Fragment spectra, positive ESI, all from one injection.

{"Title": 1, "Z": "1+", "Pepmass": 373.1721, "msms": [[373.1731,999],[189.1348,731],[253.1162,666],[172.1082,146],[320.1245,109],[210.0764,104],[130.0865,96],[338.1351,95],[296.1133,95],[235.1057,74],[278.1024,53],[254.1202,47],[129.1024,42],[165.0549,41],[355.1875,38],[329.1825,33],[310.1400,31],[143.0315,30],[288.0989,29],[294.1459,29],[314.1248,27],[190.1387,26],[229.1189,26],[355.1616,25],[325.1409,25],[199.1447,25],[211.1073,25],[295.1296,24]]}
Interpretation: Losses from the precursor: H2O + NH3 to 338.1351. Low-mass fragments fit 172.1082 C7H14N3O2+, 130.0865 C6H12NO2+, 129.1024 C6H13N2O+. Tentative formulas, best first: C15H25N4O7+ 0.44. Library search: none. tR 0.7 min.

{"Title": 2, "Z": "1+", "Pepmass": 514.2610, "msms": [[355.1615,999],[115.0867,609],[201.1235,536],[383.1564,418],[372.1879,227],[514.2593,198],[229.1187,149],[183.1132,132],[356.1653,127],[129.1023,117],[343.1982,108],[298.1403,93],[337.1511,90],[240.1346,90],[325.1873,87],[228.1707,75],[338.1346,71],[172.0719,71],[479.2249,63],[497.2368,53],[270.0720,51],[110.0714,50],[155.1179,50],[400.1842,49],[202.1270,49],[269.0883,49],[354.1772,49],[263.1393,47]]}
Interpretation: Tentative formulas, best first: C20H40N3O12+ 0.75. Under C20H40N3O12+: fragment formulas: 479.2249 C20H35N2O11+, 383.1564 C15H27O11+, 372.1879 C14H30NO10+, 355.1615 C14H27O10+, 354.1772 C14H28NO9+, 325.1873 C14H29O8+, 270.0720 C10H12N3O6+, 263.1393 C14H19N2O3+, 240.1346 C11H18N3O3+, 229.1187 C10H17N2O4+, 228.1707 C11H22N3O2+, 201.1235 C9H17N2O3+, 183.1132 C9H15N2O2+, 172.0719 C6H10N3O3+, 155.1179 C8H15N2O+, 129.1023 C6H13N2O+, 115.0867 C5H11N2O+, 110.0714 C5H8N3+. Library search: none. tR 1.5 min.

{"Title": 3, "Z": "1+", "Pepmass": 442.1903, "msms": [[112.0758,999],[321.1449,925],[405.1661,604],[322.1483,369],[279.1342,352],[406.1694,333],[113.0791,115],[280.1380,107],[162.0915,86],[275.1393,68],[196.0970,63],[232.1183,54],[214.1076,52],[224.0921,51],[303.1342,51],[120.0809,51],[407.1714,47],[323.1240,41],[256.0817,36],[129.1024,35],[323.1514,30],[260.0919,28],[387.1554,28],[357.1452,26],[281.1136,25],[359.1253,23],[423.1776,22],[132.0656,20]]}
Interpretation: Tentative composition C20H29N2O9+. The selected precursor is its M+1 isotope peak. tR 1.6 min.

{"Title": 4, "Z": "1+", "Pepmass": 504.1980, "msms": [[242.0661,999,"C10H12NO6+"],[332.1132,290,"C17H18NO6+"],[214.0712,210,"C9H12NO5+"],[286.1074,133,"C16H16NO4+"],[311.1240,113,"C14H19N2O6+"],[339.1188,112,"C15H19N2O7+"],[263.1393,104,"C14H19N2O3+"],[304.1183,94,"C16H18NO5+"],[243.0696,70],[229.1550,69,"C11H21N2O3+"],[375.1558,50,"C19H23N2O6+"],[458.1927,45,"C23H28N3O7+ (loss of CH2O2)"],[173.0920,38],[120.0811,33],[333.1167,32],[196.0606,29],[279.1343,26],[225.1236,25],[116.0706,24],[129.1024,24],[226.1077,22],[168.0656,17],[198.1123,17],[225.1599,17],[355.1657,16],[340.1226,15],[383.1608,15],[240.1233,15]]}
Interpretation: Likely formula C24H29N3O9 ([M+H]+, ion C24H30N3O9+). tR 3.3 min.

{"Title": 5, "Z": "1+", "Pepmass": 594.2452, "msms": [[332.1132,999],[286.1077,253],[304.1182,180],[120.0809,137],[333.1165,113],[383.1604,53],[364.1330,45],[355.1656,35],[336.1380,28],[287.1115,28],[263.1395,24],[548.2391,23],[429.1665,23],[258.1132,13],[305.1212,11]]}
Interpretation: Tentative formulas, best first: C31H36N3O9+ 0.36; C32H40N3O4S2+ 0.09. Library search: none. tR 4.7 min.

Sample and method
Source: Variovorax sp. YR266
Instrument: Q Exactive
Preparation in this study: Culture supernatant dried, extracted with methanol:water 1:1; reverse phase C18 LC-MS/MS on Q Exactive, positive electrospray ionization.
Material: culture supernatant
Method: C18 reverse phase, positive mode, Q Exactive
Strain: Variovorax sp. YR266
Medium: R2A
Extract: methanol-water (1:1)
Data set: Populus trees 153 microbial isolates
